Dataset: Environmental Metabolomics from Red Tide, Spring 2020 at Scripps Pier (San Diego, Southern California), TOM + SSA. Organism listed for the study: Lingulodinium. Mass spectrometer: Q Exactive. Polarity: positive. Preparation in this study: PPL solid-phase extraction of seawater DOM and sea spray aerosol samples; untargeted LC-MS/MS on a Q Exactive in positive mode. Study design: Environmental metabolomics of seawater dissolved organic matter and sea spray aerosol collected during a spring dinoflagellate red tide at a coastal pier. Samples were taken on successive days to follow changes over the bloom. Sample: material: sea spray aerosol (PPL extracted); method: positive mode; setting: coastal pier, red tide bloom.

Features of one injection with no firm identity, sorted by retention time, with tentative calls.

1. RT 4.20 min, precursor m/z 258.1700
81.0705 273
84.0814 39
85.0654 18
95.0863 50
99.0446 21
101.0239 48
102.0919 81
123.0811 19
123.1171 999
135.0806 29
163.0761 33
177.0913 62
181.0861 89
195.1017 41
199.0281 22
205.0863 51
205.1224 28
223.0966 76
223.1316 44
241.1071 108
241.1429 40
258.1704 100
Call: Likely formula C13H20O4 ([M+NH4]+, ion C13H24NO4+). (p = 0.76).
Peak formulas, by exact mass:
m/z 81.0705 C6H9+ (loss of C7H15NO4)
m/z 95.0863 C7H11+ (loss of C6H13NO4)
m/z 101.0239 C4H5O3+ (loss of C9H19NO)
m/z 123.1171 C9H15+ (loss of C4H9NO4)
m/z 177.0913 C11H13O2+ (loss of C2H11NO2)
m/z 181.0861 C10H13O3+ (loss of C3H11NO)
m/z 195.1017 C11H15O3+ (loss of C2H9NO)
m/z 258.1704 precursor

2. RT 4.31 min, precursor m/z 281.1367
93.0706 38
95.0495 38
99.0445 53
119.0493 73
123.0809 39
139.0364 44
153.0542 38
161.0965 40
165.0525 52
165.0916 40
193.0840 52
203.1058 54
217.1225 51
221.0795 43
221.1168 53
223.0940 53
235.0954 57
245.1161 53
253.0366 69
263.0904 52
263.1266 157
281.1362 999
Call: Tentative composition C13H22NaO5+. (p = 0.65).
Peak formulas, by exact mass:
m/z 93.0706 C7H9+ (loss of C6H13NaO5)
m/z 95.0495 C6H7O+ (loss of C7H15NaO4)
m/z 99.0445 C5H7O2+ (loss of C8H15NaO3)
m/z 119.0493 C8H7O+ (loss of C5H15NaO4)
m/z 123.0809 C8H11O+ (loss of C5H11NaO4)
m/z 139.0364 C5H8NaO3+ (loss of C8H14O2)
m/z 153.0542 C8H9O3+ (loss of C5H13NaO2)
m/z 161.0965 C11H13O+ (loss of C2H9NaO4)
m/z 165.0525 C7H10NaO3+ (loss of C6H12O2)
m/z 165.0916 C10H13O2+ (loss of C3H9NaO3)
m/z 193.0840 C9H14NaO3+ (loss of C4H8O2)
m/z 203.1058 C11H16NaO2+ (loss of C2H6O3)
m/z 221.0795 C10H14NaO4+ (loss of C3H8O)
m/z 223.0940 C10H16NaO4+ (loss of C3H6O)
m/z 235.0954 C11H16NaO4+ (loss of C2H6O)
m/z 263.1266 C13H20NaO4+ (loss of H2O)
m/z 281.1362 precursor

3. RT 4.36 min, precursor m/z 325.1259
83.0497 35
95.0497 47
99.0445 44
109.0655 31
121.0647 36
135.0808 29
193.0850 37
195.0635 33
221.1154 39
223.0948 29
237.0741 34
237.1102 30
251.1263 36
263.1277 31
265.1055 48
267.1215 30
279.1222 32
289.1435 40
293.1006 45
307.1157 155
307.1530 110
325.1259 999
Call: Tentative composition C14H22NaO7+. (p = 0.84).
Peak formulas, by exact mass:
m/z 83.0497 C5H7O+
m/z 95.0497 C6H7O+
m/z 99.0445 C5H7O2+
m/z 109.0655 C7H9O+
m/z 121.0647 C8H9O+
m/z 135.0808 C9H11O+ (loss of C5H11NaO6)
m/z 193.0850 C9H14NaO3+ (loss of C5H8O4)
m/z 195.0635 C8H12NaO4+ (loss of C6H10O3)
m/z 221.1154 C11H18NaO3+ (loss of C3H4O4)
m/z 223.0948 C10H16NaO4+ (loss of C4H6O3)
m/z 237.0741 C10H14NaO5+ (loss of C4H8O2)
m/z 237.1102 C11H18NaO4+ (loss of C3H4O3)
m/z 251.1263 C12H20NaO4+ (loss of C2H2O3)
m/z 265.1055 C12H18NaO5+ (loss of C2H4O2)
m/z 267.1215 C12H20NaO5+ (loss of C2H2O2)
m/z 279.1222 C13H20NaO5+ (loss of CH2O2)
m/z 293.1006 C13H18NaO6+ (loss of CH4O)
m/z 307.1157 C14H20NaO6+ (loss of H2O)
m/z 325.1259 precursor

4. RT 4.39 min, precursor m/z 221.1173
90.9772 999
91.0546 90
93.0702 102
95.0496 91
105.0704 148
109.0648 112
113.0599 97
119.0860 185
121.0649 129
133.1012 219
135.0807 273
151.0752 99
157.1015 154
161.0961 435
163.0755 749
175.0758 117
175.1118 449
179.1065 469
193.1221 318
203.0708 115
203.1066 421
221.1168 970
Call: The ion is C13H17O3+. (p = 1.00).
Peak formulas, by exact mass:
m/z 91.0546 C7H7+ (loss of C6H10O3)
m/z 93.0702 C7H9+ (loss of C6H8O3)
m/z 95.0496 C6H7O+ (loss of C7H10O2)
m/z 105.0704 C8H9+ (loss of C5H8O3)
m/z 109.0648 C7H9O+ (loss of C6H8O2)
m/z 113.0599 C6H9O2+ (loss of C7H8O)
m/z 119.0860 C9H11+ (loss of C4H6O3)
m/z 121.0649 C8H9O+ (loss of C5H8O2)
m/z 133.1012 C10H13+ (loss of C3H4O3)
m/z 135.0807 C9H11O+ (loss of C4H6O2)
m/z 151.0752 C9H11O2+ (loss of C4H6O)
m/z 157.1015 C12H13+ (loss of CH2O2 + H2O)
m/z 161.0961 C11H13O+ (loss of C2H4O2)
m/z 163.0755 C10H11O2+ (loss of C3H6O)
m/z 175.0758 C11H11O2+ (loss of C2H6O)
m/z 175.1118 C12H15O+ (loss of CH2O2)
m/z 179.1065 C11H15O2+ (loss of C2H2O)
m/z 193.1221 C12H17O2+ (loss of CO)
m/z 203.1066 C13H15O2+ (loss of H2O)
m/z 221.1168 precursor
Candidates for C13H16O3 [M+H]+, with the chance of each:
CC(=O)C=CC12OC1(C)C=CC(=O)C2(C)C, p=0.18
none of these, p=0.82

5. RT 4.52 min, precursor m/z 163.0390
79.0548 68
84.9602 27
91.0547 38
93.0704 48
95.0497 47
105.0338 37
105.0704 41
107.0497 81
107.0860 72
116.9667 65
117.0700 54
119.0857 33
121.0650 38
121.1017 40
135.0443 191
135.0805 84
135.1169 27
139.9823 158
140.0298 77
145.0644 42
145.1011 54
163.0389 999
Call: Tentative composition C9H7O3+. The call may need more than this one scan.

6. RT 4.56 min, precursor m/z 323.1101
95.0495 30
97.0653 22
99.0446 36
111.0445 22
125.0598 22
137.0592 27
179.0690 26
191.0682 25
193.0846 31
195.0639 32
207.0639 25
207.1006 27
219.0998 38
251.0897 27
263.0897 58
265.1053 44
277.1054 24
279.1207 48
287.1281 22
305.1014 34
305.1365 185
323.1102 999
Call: The ion is C14H20NaO7+. This ion alone may not settle the call. (p = 0.94).
Peak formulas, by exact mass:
m/z 95.0495 C6H7O+
m/z 97.0653 C6H9O+
m/z 99.0446 C5H7O2+
m/z 111.0445 C6H7O2+
m/z 125.0598 C7H9O2+ (loss of C7H11NaO5)
m/z 137.0592 C8H9O2+ (loss of C6H11NaO5)
m/z 179.0690 C8H12NaO3+ (loss of C6H8O4)
m/z 191.0682 C9H12NaO3+ (loss of C5H8O4)
m/z 193.0846 C9H14NaO3+ (loss of C5H6O4)
m/z 195.0639 C8H12NaO4+ (loss of C6H8O3)
m/z 207.0639 C9H12NaO4+ (loss of C5H8O3)
m/z 207.1006 C10H16NaO3+ (loss of C4H4O4)
m/z 219.0998 C11H16NaO3+ (loss of C3H4O4)
m/z 251.0897 C11H16NaO5+ (loss of C3H4O2)
m/z 263.0897 C12H16NaO5+ (loss of C2H4O2)
m/z 265.1053 C12H18NaO5+ (loss of C2H2O2)
m/z 277.1054 C13H18NaO5+ (loss of CH2O2)
m/z 279.1207 C13H20NaO5+ (loss of CO2)
m/z 305.1014 C14H18NaO6+ (loss of H2O)
m/z 323.1102 precursor

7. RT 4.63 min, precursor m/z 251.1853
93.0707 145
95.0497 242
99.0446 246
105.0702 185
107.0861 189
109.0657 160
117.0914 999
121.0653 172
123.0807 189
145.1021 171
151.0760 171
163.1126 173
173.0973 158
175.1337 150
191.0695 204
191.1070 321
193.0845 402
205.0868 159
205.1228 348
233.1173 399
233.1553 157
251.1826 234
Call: Likely formula C12H26O5 ([M+H]+, ion C12H27O5+). This scan alone may not settle the call. (p = 0.93).
Peak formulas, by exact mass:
m/z 93.0707 C7H9+ (loss of C5H18O5)
m/z 95.0497 C6H7O+ (loss of C6H20O4)
m/z 99.0446 C5H7O2+ (loss of C7H20O3)
m/z 105.0702 C8H9+ (loss of C4H18O5)
m/z 107.0861 C8H11+ (loss of C4H16O5)
m/z 109.0657 C7H9O+ (loss of C5H18O4)
m/z 117.0914 C6H13O2+ (loss of C6H14O3)
m/z 121.0653 C8H9O+ (loss of C4H18O4)
m/z 123.0807 C8H11O+ (loss of C4H16O4)
m/z 163.1126 C11H15O+ (loss of CH12O4)
m/z 175.1337 C9H19O3+ (loss of C3H8O2)
Candidates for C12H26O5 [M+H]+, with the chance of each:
CC(O)COCC(C)OC(C)COCC(C)O, p=0.26
Tetrapropylene glycol, CC(O)COC(C)COC(C)COC(C)CO, p=0.16
CC(O)COC(C)COCC(C)OCC(C)O, p=0.15
1-[2-[2-(2-hydroxypropoxy)propoxy]propoxy]propan-2-ol, CC(O)COCC(C)OCC(C)OCC(C)O, p=0.08
3-[3-[3-(3-hydroxypropoxy)propoxy]propoxy]propan-1-ol, OCCCOCCCOCCCOCCCO, p=0.08
none of these, p=0.27

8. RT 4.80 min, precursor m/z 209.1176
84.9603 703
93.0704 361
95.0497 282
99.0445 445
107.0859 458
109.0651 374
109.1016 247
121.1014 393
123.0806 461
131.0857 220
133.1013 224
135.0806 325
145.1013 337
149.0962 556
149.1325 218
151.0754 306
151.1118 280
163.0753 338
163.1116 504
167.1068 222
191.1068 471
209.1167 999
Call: The ion is C12H17O3+. (p = 1.00).
Peak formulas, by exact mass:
m/z 93.0704 C7H9+ (loss of C5H8O3)
m/z 95.0497 C6H7O+ (loss of C6H10O2)
m/z 99.0445 C5H7O2+ (loss of C7H10O)
m/z 107.0859 C8H11+ (loss of C4H6O3)
m/z 109.0651 C7H9O+ (loss of C5H8O2)
m/z 109.1016 C8H13+ (loss of C4H4O3)
m/z 121.1014 C9H13+ (loss of C3H4O3)
m/z 123.0806 C8H11O+ (loss of C4H6O2)
m/z 131.0857 C10H11+ (loss of C2H6O3)
m/z 133.1013 C10H13+ (loss of C2H4O3)
m/z 135.0806 C9H11O+ (loss of C3H6O2)
m/z 145.1013 C11H13+ (loss of CH2O2 + H2O)
m/z 149.0962 C10H13O+ (loss of C2H4O2)
m/z 151.0754 C9H11O2+ (loss of C3H6O)
m/z 151.1118 C10H15O+ (loss of C2H2O2)
m/z 163.0753 C10H11O2+ (loss of C2H6O)
m/z 163.1116 C11H15O+ (loss of CH2O2)
m/z 167.1068 C10H15O2+ (loss of C2H2O)
m/z 191.1068 C12H15O2+ (loss of H2O)
m/z 209.1167 precursor

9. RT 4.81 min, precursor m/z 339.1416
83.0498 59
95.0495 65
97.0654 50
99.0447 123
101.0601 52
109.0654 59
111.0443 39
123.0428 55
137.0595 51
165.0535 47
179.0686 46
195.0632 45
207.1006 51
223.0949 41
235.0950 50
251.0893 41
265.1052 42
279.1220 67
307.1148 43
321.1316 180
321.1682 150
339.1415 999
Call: Tentative composition C15H24NaO7+. (p = 0.84).
Peak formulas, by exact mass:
m/z 83.0498 C5H7O+
m/z 95.0495 C6H7O+
m/z 97.0654 C6H9O+
m/z 99.0447 C5H7O2+
m/z 101.0601 C5H9O2+
m/z 109.0654 C7H9O+
m/z 111.0443 C6H7O2+
m/z 123.0428 C5H8NaO2+
m/z 137.0595 C8H9O2+
m/z 165.0535 C7H10NaO3+ (loss of C8H14O4)
m/z 179.0686 C8H12NaO3+ (loss of C7H12O4)
m/z 195.0632 C8H12NaO4+ (loss of C7H12O3)
m/z 207.1006 C10H16NaO3+ (loss of C5H8O4)
m/z 223.0949 C10H16NaO4+ (loss of C5H8O3)
m/z 235.0950 C11H16NaO4+ (loss of C4H8O3)
m/z 251.0893 C11H16NaO5+ (loss of C4H8O2)
m/z 265.1052 C12H18NaO5+ (loss of C3H6O2)
m/z 279.1220 C13H20NaO5+ (loss of C2H4O2)
m/z 321.1316 C15H22NaO6+ (loss of H2O)
m/z 339.1415 precursor

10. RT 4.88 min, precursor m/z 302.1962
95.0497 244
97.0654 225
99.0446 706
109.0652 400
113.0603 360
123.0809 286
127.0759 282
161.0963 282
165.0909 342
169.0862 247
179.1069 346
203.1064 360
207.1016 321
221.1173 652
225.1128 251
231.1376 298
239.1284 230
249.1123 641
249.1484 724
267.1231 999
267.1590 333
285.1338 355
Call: Likely formula C15H24O5 ([M+NH4]+, ion C15H28NO5+). (p = 0.84).
Peak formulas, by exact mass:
m/z 95.0497 C6H7O+
m/z 97.0654 C6H9O+
m/z 99.0446 C5H7O2+
m/z 109.0652 C7H9O+ (loss of C8H19NO4)
m/z 113.0603 C6H9O2+ (loss of C9H19NO3)
m/z 123.0809 C8H11O+ (loss of C7H17NO4)
m/z 127.0759 C7H11O2+ (loss of C8H17NO3)
m/z 161.0963 C11H13O+ (loss of C4H15NO4)
m/z 165.0909 C10H13O2+ (loss of C5H15NO3)
m/z 169.0862 C9H13O3+ (loss of C6H15NO2)
m/z 203.1064 C13H15O2+ (loss of C2H13NO3)
m/z 207.1016 C12H15O3+ (loss of C3H13NO2)
m/z 221.1173 C13H17O3+ (loss of C2H11NO2)
m/z 225.1128 C12H17O4+ (loss of C3H11NO)
m/z 239.1284 C13H19O4+ (loss of C2H9NO)
m/z 249.1484 C15H21O3+ (loss of 2 H2O + NH3)
m/z 267.1590 C15H23O4+ (loss of H2O + NH3)

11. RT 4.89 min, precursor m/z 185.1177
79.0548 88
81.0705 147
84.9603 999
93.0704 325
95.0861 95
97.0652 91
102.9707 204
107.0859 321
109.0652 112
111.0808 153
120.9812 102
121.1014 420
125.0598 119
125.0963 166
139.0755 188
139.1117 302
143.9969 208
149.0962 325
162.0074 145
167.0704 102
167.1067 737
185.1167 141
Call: Likely formula C10H16O3 ([M+H]+, ion C10H17O3+). (p = 0.85).
Peak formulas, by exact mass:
m/z 79.0548 C6H7+ (loss of C4H10O3)
m/z 81.0705 C6H9+ (loss of C4H8O3)
m/z 93.0704 C7H9+ (loss of C3H8O3)
m/z 95.0861 C7H11+ (loss of C3H6O3)
m/z 97.0652 C6H9O+ (loss of C4H8O2)
m/z 107.0859 C8H11+ (loss of C2H6O3)
m/z 109.0652 C7H9O+ (loss of C3H8O2)
m/z 111.0808 C7H11O+ (loss of C3H6O2)
m/z 121.1014 C9H13+ (loss of CH2O2 + H2O)
m/z 125.0598 C7H9O2+ (loss of C3H8O)
m/z 125.0963 C8H13O+ (loss of C2H4O2)
m/z 139.0755 C8H11O2+ (loss of C2H6O)
m/z 139.1117 C9H15O+ (loss of CH2O2)
m/z 149.0962 C10H13O+ (loss of 2 H2O)
m/z 167.1067 C10H15O2+ (loss of H2O)
m/z 185.1167 precursor
Candidates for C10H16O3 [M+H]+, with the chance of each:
CC(=O)CCCCC1CCC(=O)O1 (in silico), p=0.08
3-isopropenyl-6-oxoheptanoic acid, C=C(C)C(CCC(C)=O)CC(=O)O, p=0.08
none of these, p=0.84

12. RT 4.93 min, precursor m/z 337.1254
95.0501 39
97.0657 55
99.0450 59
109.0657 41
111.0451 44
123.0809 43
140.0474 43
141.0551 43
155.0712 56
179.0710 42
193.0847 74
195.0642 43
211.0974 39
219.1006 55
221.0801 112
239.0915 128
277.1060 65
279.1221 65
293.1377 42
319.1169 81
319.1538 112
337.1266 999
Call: Tentative composition C15H22NaO7+. This ion alone may not settle the call. (p = 0.85).
Peak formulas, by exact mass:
m/z 95.0501 C6H7O+
m/z 97.0657 C6H9O+
m/z 99.0450 C5H7O2+
m/z 109.0657 C7H9O+
m/z 111.0451 C6H7O2+
m/z 123.0809 C8H11O+
m/z 140.0474 C7H8O3+•
m/z 141.0551 C7H9O3+ (loss of C8H13NaO4)
m/z 155.0712 C8H11O3+ (loss of C7H11NaO4)
m/z 179.0710 C10H11O3+ (loss of C5H11NaO4)
m/z 193.0847 C9H14NaO3+ (loss of C6H8O4)
m/z 195.0642 C8H12NaO4+ (loss of C7H10O3)
m/z 211.0974 C11H15O4+ (loss of C4H7NaO3)
m/z 219.1006 C11H16NaO3+ (loss of C4H6O4)
m/z 221.0801 C10H14NaO4+ (loss of C5H8O3)
m/z 239.0915 C12H15O5+ (loss of C3H7NaO2)
m/z 277.1060 C13H18NaO5+ (loss of C2H4O2)
m/z 279.1221 C13H20NaO5+ (loss of C2H2O2)
m/z 293.1377 C14H22NaO5+ (loss of CO2)
m/z 319.1169 C15H20NaO6+ (loss of H2O)
m/z 337.1266 precursor

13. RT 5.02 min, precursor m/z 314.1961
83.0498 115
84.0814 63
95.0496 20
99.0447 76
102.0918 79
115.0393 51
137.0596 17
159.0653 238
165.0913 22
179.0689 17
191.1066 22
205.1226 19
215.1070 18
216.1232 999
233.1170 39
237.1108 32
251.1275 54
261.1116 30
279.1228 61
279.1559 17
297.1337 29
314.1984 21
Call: Tentative composition C16H28NO5+. The call may need more than this one scan. (p = 0.65).
Peak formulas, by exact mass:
m/z 83.0498 C5H7O+
m/z 84.0814 C5H10N+
m/z 99.0447 C5H7O2+
m/z 102.0918 C5H12NO+
m/z 115.0393 C5H7O3+ (loss of C11H21NO2)
m/z 159.0653 C7H11O4+ (loss of C9H17NO)
m/z 216.1232 C10H18NO4+ (loss of C6H10O)
m/z 314.1984 precursor

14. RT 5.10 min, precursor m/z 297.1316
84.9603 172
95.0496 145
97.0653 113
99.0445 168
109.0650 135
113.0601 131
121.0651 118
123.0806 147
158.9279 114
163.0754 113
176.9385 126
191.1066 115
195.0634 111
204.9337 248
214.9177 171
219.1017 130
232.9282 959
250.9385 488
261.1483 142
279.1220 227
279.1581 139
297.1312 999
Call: Tentative composition C13H22NaO6+. This ion alone may not settle the call.

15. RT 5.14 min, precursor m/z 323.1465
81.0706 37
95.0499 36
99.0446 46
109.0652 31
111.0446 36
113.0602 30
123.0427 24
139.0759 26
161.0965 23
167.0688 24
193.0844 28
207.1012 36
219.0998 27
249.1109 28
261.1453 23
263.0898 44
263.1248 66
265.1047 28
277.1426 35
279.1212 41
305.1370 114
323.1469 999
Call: Likely formula C15H24O6 ([M+Na]+, ion C15H24NaO6+). (p = 0.88).
Peak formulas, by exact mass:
m/z 81.0706 C6H9+
m/z 95.0499 C6H7O+
m/z 99.0446 C5H7O2+
m/z 109.0652 C7H9O+
m/z 111.0446 C6H7O2+
m/z 113.0602 C6H9O2+
m/z 123.0427 C5H8NaO2+
m/z 139.0759 C8H11O2+ (loss of C7H13NaO4)
m/z 161.0965 C11H13O+ (loss of C4H11NaO5)
m/z 167.0688 C7H12NaO3+ (loss of C8H12O3)
m/z 193.0844 C9H14NaO3+ (loss of C6H10O3)
m/z 207.1012 C12H15O3+ (loss of C3H9NaO3)
m/z 219.0998 C11H16NaO3+ (loss of C4H8O3)
m/z 249.1109 C12H18NaO4+ (loss of C3H6O2)
m/z 263.0898 C12H16NaO5+ (loss of C3H8O)
m/z 265.1047 C12H18NaO5+ (loss of C3H6O)
m/z 277.1426 C14H22NaO4+ (loss of CH2O2)
m/z 279.1212 C13H20NaO5+ (loss of C2H4O)
m/z 305.1370 C15H22NaO5+ (loss of H2O)
m/z 323.1469 precursor

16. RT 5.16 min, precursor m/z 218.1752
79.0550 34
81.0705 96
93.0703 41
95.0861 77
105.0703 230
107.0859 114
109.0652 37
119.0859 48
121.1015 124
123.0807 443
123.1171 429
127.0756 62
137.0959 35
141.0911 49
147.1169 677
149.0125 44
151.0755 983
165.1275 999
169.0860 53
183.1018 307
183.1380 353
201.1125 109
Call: Tentative composition C11H24NO3+. The call may need more than this one scan. (p = 0.84).
Peak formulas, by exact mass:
m/z 81.0705 C6H9+ (loss of C5H15NO3)
m/z 93.0703 C7H9+ (loss of C4H15NO3)
m/z 95.0861 C7H11+ (loss of C4H13NO3)
m/z 105.0703 C8H9+ (loss of C3H15NO3)
m/z 107.0859 C8H11+ (loss of C3H13NO3)
m/z 119.0859 C9H11+ (loss of C2H13NO3)
m/z 121.1015 C9H13+ (loss of C2H11NO3)
m/z 123.0807 C8H11O+ (loss of C3H13NO2)
m/z 123.1171 C9H15+ (loss of C2H9NO3)
m/z 141.0911 C8H13O2+ (loss of C3H11NO)
m/z 147.1169 C11H15+ (loss of H9NO3)
m/z 165.1275 C11H17O+ (loss of 2 H2O + NH3)
m/z 183.1380 C11H19O2+ (loss of H2O + NH3)

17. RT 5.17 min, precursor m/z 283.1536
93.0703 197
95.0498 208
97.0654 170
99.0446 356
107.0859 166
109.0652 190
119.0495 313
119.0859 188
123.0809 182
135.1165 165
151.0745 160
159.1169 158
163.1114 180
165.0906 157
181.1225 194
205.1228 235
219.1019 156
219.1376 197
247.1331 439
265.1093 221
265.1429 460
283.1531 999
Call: Precursor loses H2O to 265.1429, 2 H2O to 247.1331, CH2O2 + H2O to 219.1376. By mass alone: 159.1169 C12H15+, 123.0809 C8H11O+, 119.0859 C9H11+, 109.0652 C7H9O+, 107.0859 C8H11+, 99.0446 C5H7O2+, 97.0654 C6H9O+, 95.0498 C6H7O+, 93.0703 C7H9+.

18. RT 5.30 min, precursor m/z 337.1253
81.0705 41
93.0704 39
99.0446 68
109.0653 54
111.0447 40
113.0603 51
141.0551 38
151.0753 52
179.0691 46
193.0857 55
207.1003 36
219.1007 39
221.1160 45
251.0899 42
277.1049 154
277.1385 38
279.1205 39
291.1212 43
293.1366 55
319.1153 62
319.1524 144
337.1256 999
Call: Tentative composition C15H22NaO7+. This ion alone may not settle the call. (p = 0.72).
Peak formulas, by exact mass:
m/z 81.0705 C6H9+
m/z 93.0704 C7H9+
m/z 99.0446 C5H7O2+
m/z 109.0653 C7H9O+
m/z 111.0447 C6H7O2+
m/z 113.0603 C6H9O2+
m/z 141.0551 C7H9O3+ (loss of C8H13NaO4)
m/z 151.0753 C9H11O2+ (loss of C6H11NaO5)
m/z 179.0691 C8H12NaO3+ (loss of C7H10O4)
m/z 193.0857 C11H13O3+ (loss of C4H9NaO4)
m/z 207.1003 C10H16NaO3+ (loss of C5H6O4)
m/z 219.1007 C11H16NaO3+ (loss of C4H6O4)
m/z 221.1160 C11H18NaO3+ (loss of C4H4O4)
m/z 251.0899 C11H16NaO5+ (loss of C4H6O2)
m/z 277.1049 C13H18NaO5+ (loss of C2H4O2)
m/z 279.1205 C13H20NaO5+ (loss of C2H2O2)
m/z 291.1212 C14H20NaO5+ (loss of CH2O2)
m/z 293.1366 C14H22NaO5+ (loss of CO2)
m/z 319.1153 C15H20NaO6+ (loss of H2O)
m/z 337.1256 precursor

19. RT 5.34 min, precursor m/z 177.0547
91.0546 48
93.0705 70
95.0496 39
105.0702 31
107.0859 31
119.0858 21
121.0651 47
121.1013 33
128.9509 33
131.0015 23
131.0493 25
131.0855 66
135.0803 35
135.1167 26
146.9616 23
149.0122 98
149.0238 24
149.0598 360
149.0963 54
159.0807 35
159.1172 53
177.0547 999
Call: Likely formula C10H8O3 ([M+H]+, ion C10H9O3+). (p = 0.79).
Peak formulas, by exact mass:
m/z 91.0546 C7H7+ (loss of C3H2O3)
m/z 93.0705 C7H9+ (loss of C3O3)
m/z 95.0496 C6H7O+ (loss of C4H2O2)
m/z 105.0702 C8H9+ (loss of C2O3)
m/z 121.0651 C8H9O+ (loss of C2O2)
m/z 131.0493 C9H7O+ (loss of CH2O2)
m/z 149.0238 C8H5O3+ (loss of C2H4)
m/z 149.0598 C9H9O2+ (loss of CO)
m/z 177.0547 precursor

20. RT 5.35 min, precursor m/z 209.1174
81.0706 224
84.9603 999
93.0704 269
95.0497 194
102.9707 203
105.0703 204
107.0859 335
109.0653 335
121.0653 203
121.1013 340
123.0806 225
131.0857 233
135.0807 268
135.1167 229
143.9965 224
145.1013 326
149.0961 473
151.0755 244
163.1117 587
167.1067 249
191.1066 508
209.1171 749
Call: The ion is C12H17O3+. (p = 0.99).
Peak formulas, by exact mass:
m/z 81.0706 C6H9+ (loss of C6H8O3)
m/z 93.0704 C7H9+ (loss of C5H8O3)
m/z 95.0497 C6H7O+ (loss of C6H10O2)
m/z 105.0703 C8H9+ (loss of C4H8O3)
m/z 107.0859 C8H11+ (loss of C4H6O3)
m/z 109.0653 C7H9O+ (loss of C5H8O2)
m/z 121.0653 C8H9O+ (loss of C4H8O2)
m/z 121.1013 C9H13+ (loss of C3H4O3)
m/z 123.0806 C8H11O+ (loss of C4H6O2)
m/z 131.0857 C10H11+ (loss of C2H6O3)
m/z 135.0807 C9H11O+ (loss of C3H6O2)
m/z 135.1167 C10H15+ (loss of C2H2O3)
m/z 145.1013 C11H13+ (loss of CH2O2 + H2O)
m/z 149.0961 C10H13O+ (loss of C2H4O2)
m/z 151.0755 C9H11O2+ (loss of C3H6O)
m/z 163.1117 C11H15O+ (loss of CH2O2)
m/z 167.1067 C10H15O2+ (loss of C2H2O)
m/z 191.1066 C12H15O2+ (loss of H2O)
m/z 209.1171 precursor

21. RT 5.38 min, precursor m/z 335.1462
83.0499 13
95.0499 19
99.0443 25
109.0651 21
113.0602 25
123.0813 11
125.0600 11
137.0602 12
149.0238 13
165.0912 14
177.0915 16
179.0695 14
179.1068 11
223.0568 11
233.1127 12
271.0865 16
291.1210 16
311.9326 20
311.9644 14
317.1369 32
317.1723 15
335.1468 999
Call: Tentative composition C16H24NaO6+. (p = 0.84).
Peak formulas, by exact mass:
m/z 83.0499 C5H7O+
m/z 95.0499 C6H7O+
m/z 99.0443 C5H7O2+
m/z 109.0651 C7H9O+
m/z 113.0602 C6H9O2+
m/z 123.0813 C8H11O+
m/z 125.0600 C7H9O2+
m/z 137.0602 C8H9O2+ (loss of C8H15NaO4)
m/z 149.0238 C8H5O3+ (loss of C8H19NaO3)
m/z 165.0912 C10H13O2+ (loss of C6H11NaO4)
m/z 177.0915 C11H13O2+ (loss of C5H11NaO4)
m/z 179.1068 C11H15O2+ (loss of C5H9NaO4)
m/z 291.1210 C14H20NaO5+ (loss of C2H4O)
m/z 317.1369 C16H22NaO5+ (loss of H2O)
m/z 335.1468 precursor

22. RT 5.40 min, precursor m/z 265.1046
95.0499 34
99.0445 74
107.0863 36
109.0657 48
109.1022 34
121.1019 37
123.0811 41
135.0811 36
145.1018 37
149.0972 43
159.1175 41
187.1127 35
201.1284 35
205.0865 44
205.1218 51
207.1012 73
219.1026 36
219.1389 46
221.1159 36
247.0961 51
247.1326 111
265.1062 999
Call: Likely formula C12H18O5 ([M+Na]+, ion C12H18NaO5+). (p = 0.79).
Peak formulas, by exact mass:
m/z 95.0499 C6H7O+ (loss of C6H11NaO4)
m/z 99.0445 C5H7O2+ (loss of C7H11NaO3)
m/z 107.0863 C8H11+ (loss of C4H7NaO5)
m/z 109.0657 C7H9O+ (loss of C5H9NaO4)
m/z 109.1022 C8H13+ (loss of C4H5NaO5)
m/z 121.1019 C9H13+ (loss of C3H5NaO5)
m/z 123.0811 C8H11O+ (loss of C4H7NaO4)
m/z 135.0811 C9H11O+ (loss of C3H7NaO4)
m/z 145.1018 C11H13+ (loss of CH5NaO5)
m/z 149.0972 C10H13O+ (loss of C2H5NaO4)
m/z 205.0865 C12H13O3+ (loss of H5NaO2)
m/z 221.1159 C11H18NaO3+ (loss of CO2)
m/z 265.1062 precursor
